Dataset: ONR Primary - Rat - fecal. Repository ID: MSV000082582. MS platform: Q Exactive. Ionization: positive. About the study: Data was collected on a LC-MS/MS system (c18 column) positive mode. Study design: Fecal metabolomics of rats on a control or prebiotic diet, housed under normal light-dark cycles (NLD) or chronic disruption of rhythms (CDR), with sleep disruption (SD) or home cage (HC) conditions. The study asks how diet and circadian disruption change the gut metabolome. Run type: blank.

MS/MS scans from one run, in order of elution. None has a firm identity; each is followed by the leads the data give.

{"spectrumId": "F1", "precursor": 672.5253, "charge": "1+", "rtSec": 466, "moz": [57.0703, 65.9881, 71.0859, 89.0598, 97.1013, 133.0860, 177.1126], "h": [25, 6, 13, 100, 7, 38, 8], "ion": ["C4H9+", "", "C5H11+", "C4H9O2+", "C7H13+", "C6H13O3+", "C8H17O4+"]}
-> [M+NH4]+ of C34H70O11; a weak lead is CCCCCCCCCCCCCCOCCOCCOCCOCCOCCOCCOCCOCCOCCOCCO or something close to it. Confidence 0.59.
Candidates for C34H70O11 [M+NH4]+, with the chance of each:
CCCCCCCCCCCCCCOCCOCCOCCOCCOCCOCCOCCOCCOCCOCCO, p=0.59
not listed, p=0.41

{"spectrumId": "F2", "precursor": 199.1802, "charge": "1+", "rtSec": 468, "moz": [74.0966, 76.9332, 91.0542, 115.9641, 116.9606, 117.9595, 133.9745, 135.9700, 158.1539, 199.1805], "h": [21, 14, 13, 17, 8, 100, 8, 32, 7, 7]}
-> Best ion formula, uncertain: C11H23N2O+. Much of the strong signal is not assigned to this ion.

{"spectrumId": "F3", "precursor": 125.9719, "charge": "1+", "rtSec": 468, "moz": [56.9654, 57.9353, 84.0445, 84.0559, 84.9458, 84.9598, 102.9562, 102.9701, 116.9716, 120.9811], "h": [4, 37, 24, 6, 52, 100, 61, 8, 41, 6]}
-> Reads as inorganic or metal-containing ion. Confidence 0.80.

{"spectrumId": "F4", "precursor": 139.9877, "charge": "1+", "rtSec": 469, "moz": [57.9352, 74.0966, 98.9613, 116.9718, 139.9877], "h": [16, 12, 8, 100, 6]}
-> Reads as inorganic or metal-containing ion. A better scan would help confirm this. Confidence 0.78.

{"spectrumId": "F5", "precursor": 540.4462, "charge": "1+", "rtSec": 471, "moz": [57.0704, 64.9778, 71.0860, 85.1013, 89.0598, 133.0859, 177.1122, 220.9301, 255.8822, 259.3231], "h": [23, 6, 20, 9, 100, 49, 10, 5, 5, 5], "ion": ["C4H9+", "", "C5H11+", "C6H13+", "", "", "", "", "", ""]}
-> [M+NH4]+ of C28H58O8; a weak lead is CCCCCCCCCCCCCCOCCOCCOCCOCCOCCOCCOCCO or something close to it. Likely class: Organooxygen compounds. Confidence 0.61.
Candidates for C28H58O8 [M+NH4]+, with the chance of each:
CCCCCCCCCCCCCCOCCOCCOCCOCCOCCOCCOCCO, p=0.61
not listed, p=0.39

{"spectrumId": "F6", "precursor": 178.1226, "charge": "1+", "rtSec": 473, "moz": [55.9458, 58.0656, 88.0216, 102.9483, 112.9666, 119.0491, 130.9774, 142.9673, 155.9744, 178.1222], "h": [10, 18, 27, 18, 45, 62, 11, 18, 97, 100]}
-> Best ion formula, uncertain: C11H16NO+. Much of the strong signal is not assigned to this ion.

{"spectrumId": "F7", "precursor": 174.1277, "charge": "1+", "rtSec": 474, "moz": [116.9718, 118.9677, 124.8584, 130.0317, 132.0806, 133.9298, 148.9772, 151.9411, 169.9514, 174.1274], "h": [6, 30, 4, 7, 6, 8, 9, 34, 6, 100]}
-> Reads as inorganic or metal-containing ion. Confidence 0.80.

{"spectrumId": "F8", "precursor": 391.3415, "charge": "1+", "rtSec": 477, "moz": [50.0009, 57.0705, 71.0861, 75.8718, 85.1015, 89.0599, 120.9213, 133.0863, 195.1231, 301.0559], "h": [5, 23, 31, 5, 9, 100, 6, 32, 10, 5], "ion": ["", "C4H9+", "C5H11+", "", "C6H13+", "", "", "", "C8H19O5+", ""]}
-> [M+H]+ of C22H46O5; a weak lead is 2-[2-[2-(2-tetradecoxyethoxy)ethoxy]ethoxy]ethanol, CCCCCCCCCCCCCCOCCOCCOCCOCCO or something close to it. Confidence 0.64.
Candidates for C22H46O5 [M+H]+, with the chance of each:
2-[2-[2-(2-tetradecoxyethoxy)ethoxy]ethoxy]ethanol, CCCCCCCCCCCCCCOCCOCCOCCOCCO, p=0.64
not listed, p=0.36

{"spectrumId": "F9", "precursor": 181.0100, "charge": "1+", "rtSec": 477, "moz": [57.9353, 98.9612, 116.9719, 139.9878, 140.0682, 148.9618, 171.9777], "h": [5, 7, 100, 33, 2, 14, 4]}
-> Reads as inorganic or metal-containing ion. Confidence 0.80.

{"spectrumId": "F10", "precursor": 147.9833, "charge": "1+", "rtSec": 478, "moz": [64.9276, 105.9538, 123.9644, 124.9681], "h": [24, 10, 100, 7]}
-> Reads as inorganic or metal-containing ion. Confidence 0.80.

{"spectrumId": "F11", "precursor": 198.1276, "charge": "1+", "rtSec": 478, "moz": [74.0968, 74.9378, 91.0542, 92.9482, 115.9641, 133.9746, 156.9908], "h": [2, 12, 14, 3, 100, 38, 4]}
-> Ion formula C14H16N+; adduct and structure open. Much of the strong signal is not assigned to this ion.

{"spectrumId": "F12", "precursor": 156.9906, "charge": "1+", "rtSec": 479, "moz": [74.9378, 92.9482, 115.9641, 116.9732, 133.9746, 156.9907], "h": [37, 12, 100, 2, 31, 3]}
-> Reads as inorganic or metal-containing ion. Confidence 0.80.

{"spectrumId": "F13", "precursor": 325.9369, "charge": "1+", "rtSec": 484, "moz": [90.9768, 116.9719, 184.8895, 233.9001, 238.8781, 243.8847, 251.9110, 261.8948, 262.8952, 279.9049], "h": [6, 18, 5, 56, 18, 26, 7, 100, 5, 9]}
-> Reads as inorganic or metal-containing ion. Confidence 0.80.

{"spectrumId": "F14", "precursor": 637.3047, "charge": "1+", "rtSec": 485, "moz": [57.0704, 83.0493, 147.1167, 227.0474, 239.0471, 337.0229, 393.0850, 469.1163, 525.1780, 581.2424], "h": [73, 47, 64, 9, 19, 100, 44, 19, 41, 67], "ion": ["C4H9+", "C5H7O+", "C11H15+", "C10H12O4P+", "C11H12O4P+", "C11H15O8P2+", "C15H23O8P2+", "C21H27O8P2+", "C25H35O8P2+", "C29H43O8P2+ (loss of C4H8)"]}
-> Best ion formula, uncertain: C33H51O8P2+. Confidence 0.66.
Candidates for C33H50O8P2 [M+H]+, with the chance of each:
CC(C)(C)c1ccc(OP2(=O)OCC3(CO2)COP(=O)(Oc2ccc(C(C)(C)C)cc2C(C)(C)C)OC3)c(C(C)(C)C)c1, p=0.49
not listed, p=0.51

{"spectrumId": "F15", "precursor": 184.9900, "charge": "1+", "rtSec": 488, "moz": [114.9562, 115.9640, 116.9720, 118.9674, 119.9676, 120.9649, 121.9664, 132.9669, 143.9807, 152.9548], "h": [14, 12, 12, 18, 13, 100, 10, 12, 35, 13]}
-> Reads as inorganic or metal-containing ion. Confidence 0.80.

{"spectrumId": "F16", "precursor": 194.1174, "charge": "1+", "rtSec": 488, "moz": [58.0656, 71.9406, 107.0485, 111.9682, 112.9668, 130.9674, 130.9773, 135.0440, 148.9770, 194.1175], "h": [14, 6, 2, 2, 23, 1, 9, 58, 5, 100], "ion": ["C3H8N+", "", "", "", "", "", "", "C8H7O2+ (loss of C3H9N)", "", "precursor"]}
-> Likely formula C11H16NO2 ([M]+, ion C11H16NO2+). Confidence 0.73.
Candidates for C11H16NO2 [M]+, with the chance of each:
(4-carboxyphenyl)methyl-trimethylazanium, C[N+](C)(C)Cc1ccc(C(=O)O)cc1, p=0.53
not listed, p=0.47

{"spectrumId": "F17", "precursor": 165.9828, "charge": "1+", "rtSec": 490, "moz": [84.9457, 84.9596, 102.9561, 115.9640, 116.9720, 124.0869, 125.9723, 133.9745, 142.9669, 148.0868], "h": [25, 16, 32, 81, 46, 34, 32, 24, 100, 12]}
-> Reads as inorganic or metal-containing ion. Confidence 0.80.

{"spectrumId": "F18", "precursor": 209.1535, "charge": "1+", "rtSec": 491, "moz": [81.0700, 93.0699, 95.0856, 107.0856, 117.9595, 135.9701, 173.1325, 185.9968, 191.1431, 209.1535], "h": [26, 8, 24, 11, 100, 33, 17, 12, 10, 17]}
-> Ion formula C13H21O2+; adduct and structure open. Much of the strong signal is not assigned to this ion.

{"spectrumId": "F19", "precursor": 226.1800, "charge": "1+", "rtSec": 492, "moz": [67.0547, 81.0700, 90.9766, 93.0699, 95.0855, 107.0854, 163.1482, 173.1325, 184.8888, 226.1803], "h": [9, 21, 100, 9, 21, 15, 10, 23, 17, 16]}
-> Ion formula C13H24NO2+; adduct and structure open. Much of the strong signal is not assigned to this ion.

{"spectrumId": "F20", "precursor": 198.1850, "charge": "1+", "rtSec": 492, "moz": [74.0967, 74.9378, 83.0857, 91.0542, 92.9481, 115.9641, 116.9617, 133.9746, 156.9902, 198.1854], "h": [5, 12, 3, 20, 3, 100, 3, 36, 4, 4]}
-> Best ion formula, uncertain: C12H24NO+. A better scan would help confirm this. Much of the strong signal is not assigned to this ion.

{"spectrumId": "F21", "precursor": 554.4620, "charge": "1+", "rtSec": 493, "moz": [54.9008, 57.0704, 69.0706, 71.0860, 85.1014, 89.0598, 133.0857, 177.1112, 299.7014, 538.9180], "h": [4, 9, 4, 22, 23, 100, 40, 7, 6, 6], "ion": ["", "C4H9+", "C5H9+", "C5H11+", "C6H13+", "", "", "", "", ""]}
-> [M+NH4]+ of C29H60O8; a weak lead is CCCCCCCCCCCCCCCOCCOCCOCCOCCOCCOCCOCCO or something close to it. Confidence 0.62.
Candidates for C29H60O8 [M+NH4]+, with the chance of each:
CCCCCCCCCCCCCCCOCCOCCOCCOCCOCCOCCOCCO, p=0.62
not listed, p=0.38

{"spectrumId": "F22", "precursor": 171.1490, "charge": "1+", "rtSec": 493, "moz": [72.0447, 83.0857, 89.0709, 89.9398, 116.9719, 129.9656, 130.9665, 139.9880, 148.9774, 171.1492], "h": [57, 15, 97, 4, 28, 3, 8, 8, 21, 100], "ion": ["C3H6NO+ (loss of C6H13N)", "C6H11+ (loss of C3H8N2O)", "C3H9N2O+ (loss of C6H10)", "", "", "", "", "", "", "precursor"]}
-> [M+H]+ of C9H18N2O; best candidate, uncertain: 3-Cyclohexyl-1,1-dimethylurea, CN(C)C(=O)NC1CCCCC1. Confidence 0.58.
Candidates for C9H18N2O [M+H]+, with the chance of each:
3-Cyclohexyl-1,1-dimethylurea, CN(C)C(=O)NC1CCCCC1, p=0.58
not listed, p=0.42

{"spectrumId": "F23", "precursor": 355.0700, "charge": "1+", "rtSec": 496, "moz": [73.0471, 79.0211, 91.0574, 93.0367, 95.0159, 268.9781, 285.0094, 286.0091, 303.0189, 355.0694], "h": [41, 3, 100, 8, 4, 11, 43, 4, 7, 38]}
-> Reads as siloxane background ion. Confidence 0.95.

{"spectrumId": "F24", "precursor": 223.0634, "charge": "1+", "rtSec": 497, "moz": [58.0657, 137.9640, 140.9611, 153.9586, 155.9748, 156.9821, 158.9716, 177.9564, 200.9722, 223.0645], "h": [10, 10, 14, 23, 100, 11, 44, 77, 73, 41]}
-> Reads as inorganic or metal-containing ion. Confidence 0.80.

{"spectrumId": "F25", "precursor": 466.4096, "charge": "1+", "rtSec": 497, "moz": [57.0703, 71.0858, 82.9851, 85.1013, 89.0597, 132.8786, 133.0861, 151.0960, 239.1489, 449.3853], "h": [22, 24, 5, 7, 100, 6, 45, 5, 7, 9], "ion": ["C4H9+", "C5H11+", "", "C6H13+", "", "", "", "C6H15O4+", "C10H23O6+", "C25H53O6+ (loss of NH3)"]}
-> [M+NH4]+ of C25H52O6; a weak lead is CCCCCCCCCCCCCCCOCCOCCOCCOCCOCCO or something close to it. Likely class: Organooxygen compounds. Confidence 0.57.
Candidates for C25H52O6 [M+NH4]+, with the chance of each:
CCCCCCCCCCCCCCCOCCOCCOCCOCCOCCO, p=0.57
not listed, p=0.43

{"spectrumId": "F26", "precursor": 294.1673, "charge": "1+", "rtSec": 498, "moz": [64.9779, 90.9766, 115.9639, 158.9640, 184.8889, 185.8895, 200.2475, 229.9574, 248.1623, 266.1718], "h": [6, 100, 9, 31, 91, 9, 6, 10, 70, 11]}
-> Best ion formula, uncertain: C14H25NNaO4+. Another ion of the same compound would help confirm this. Much of the strong signal is not assigned to this ion.

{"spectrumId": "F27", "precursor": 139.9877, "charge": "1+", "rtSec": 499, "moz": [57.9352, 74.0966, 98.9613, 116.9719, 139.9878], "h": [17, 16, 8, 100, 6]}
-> Reads as inorganic or metal-containing ion. A better scan would help confirm this. Confidence 0.78.

{"spectrumId": "F28", "precursor": 406.3291, "charge": "1+", "rtSec": 499, "moz": [53.0743, 64.9780, 71.0860, 89.0598, 133.0865, 360.3237, 361.3300, 406.3291], "h": [5, 8, 4, 22, 5, 92, 16, 100], "ion": ["", "", "C5H11+", "", "", "C22H43NNaO+ (loss of CH2O2)", "", "precursor"]}
-> Best ion formula, uncertain: C23H45NNaO3+. A better scan would help confirm this. Confidence 0.80.
Candidates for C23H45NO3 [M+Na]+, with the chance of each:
Serinolamide A, CCCCCCCCCCCCCC=CCCC(=O)N(C)C(CO)COC, p=0.29
not listed, p=0.71

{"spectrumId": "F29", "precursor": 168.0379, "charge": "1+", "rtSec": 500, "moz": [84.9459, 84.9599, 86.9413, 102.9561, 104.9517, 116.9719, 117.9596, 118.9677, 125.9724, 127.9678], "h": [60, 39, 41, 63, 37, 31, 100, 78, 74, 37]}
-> Reads as inorganic or metal-containing ion. Confidence 0.80.

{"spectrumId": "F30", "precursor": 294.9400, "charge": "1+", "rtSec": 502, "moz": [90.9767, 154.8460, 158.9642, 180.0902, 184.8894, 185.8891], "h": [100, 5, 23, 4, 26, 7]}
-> Reads as inorganic or metal-containing ion. Confidence 0.80.

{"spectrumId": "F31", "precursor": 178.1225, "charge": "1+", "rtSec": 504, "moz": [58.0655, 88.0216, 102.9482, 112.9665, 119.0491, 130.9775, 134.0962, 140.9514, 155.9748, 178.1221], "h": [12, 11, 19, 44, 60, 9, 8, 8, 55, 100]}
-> Best ion formula, uncertain: C11H16NO+.

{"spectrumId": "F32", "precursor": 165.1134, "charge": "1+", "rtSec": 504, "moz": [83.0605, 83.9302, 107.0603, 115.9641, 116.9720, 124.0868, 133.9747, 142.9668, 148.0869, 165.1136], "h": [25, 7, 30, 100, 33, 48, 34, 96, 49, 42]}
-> Best ion formula, uncertain: C8H13N4+. Much of the strong signal is not assigned to this ion.

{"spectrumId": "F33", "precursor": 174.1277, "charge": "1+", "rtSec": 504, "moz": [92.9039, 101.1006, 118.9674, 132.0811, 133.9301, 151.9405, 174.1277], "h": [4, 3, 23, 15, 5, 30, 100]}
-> Ion formula C12H16N+; adduct and structure open. A better scan would help confirm this.

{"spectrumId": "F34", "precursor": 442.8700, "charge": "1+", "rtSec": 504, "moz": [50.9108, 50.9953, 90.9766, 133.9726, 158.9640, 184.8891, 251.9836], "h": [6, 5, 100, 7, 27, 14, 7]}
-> Reads as inorganic or metal-containing ion. Confidence 0.80.
